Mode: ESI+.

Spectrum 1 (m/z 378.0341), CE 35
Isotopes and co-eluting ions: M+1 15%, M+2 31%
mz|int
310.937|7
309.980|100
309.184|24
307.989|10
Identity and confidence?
Likely inorganic or metal-containing ion. A better scan would help confirm this. Estimated probability 0.78. Elutes at 3.2 min.

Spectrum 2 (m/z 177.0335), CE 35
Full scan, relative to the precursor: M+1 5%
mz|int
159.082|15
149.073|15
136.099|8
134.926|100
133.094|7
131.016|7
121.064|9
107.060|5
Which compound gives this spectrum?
Likely inorganic or metal-containing ion. A better scan would help confirm this. Estimated probability 0.78. Elutes at 3.2 min.

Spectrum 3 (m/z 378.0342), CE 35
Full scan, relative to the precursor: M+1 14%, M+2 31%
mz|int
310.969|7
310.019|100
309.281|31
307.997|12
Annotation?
Likely inorganic or metal-containing ion. A better scan would help confirm this. Estimated probability 0.78. Elutes at 3.2 min.

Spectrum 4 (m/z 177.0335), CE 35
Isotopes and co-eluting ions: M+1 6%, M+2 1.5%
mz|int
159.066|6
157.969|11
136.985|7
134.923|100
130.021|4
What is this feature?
Likely inorganic or metal-containing ion. A better scan would help confirm this. Estimated probability 0.78. Elutes at 3.2 min.

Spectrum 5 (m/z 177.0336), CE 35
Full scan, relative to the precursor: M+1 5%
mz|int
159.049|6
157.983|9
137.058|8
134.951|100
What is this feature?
Likely inorganic or metal-containing ion. A better scan would help confirm this. Estimated probability 0.78. Elutes at 3.2 min.

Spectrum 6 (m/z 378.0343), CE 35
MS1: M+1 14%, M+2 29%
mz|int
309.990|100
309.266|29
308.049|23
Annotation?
Likely inorganic or metal-containing ion. A better scan would help confirm this. Estimated probability 0.78. Elutes at 3.3 min.

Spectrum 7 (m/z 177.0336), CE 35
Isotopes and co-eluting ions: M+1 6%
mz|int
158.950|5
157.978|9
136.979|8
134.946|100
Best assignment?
Likely inorganic or metal-containing ion. Estimated probability 0.80. Elutes at 3.3 min.

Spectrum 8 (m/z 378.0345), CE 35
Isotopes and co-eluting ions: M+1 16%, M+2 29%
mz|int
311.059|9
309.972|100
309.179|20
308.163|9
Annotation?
Likely inorganic or metal-containing ion. A better scan would help confirm this. Estimated probability 0.78. Elutes at 3.3 min.

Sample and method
Listed for the study as a whole: Jatropha curcas, blank sample
Acquired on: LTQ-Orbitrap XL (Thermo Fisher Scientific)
Sample: tissue: fruit; isolate: KDRI2022_SE15_JC0001; dev stage: stage 1 (female flower-buds)
Dataset: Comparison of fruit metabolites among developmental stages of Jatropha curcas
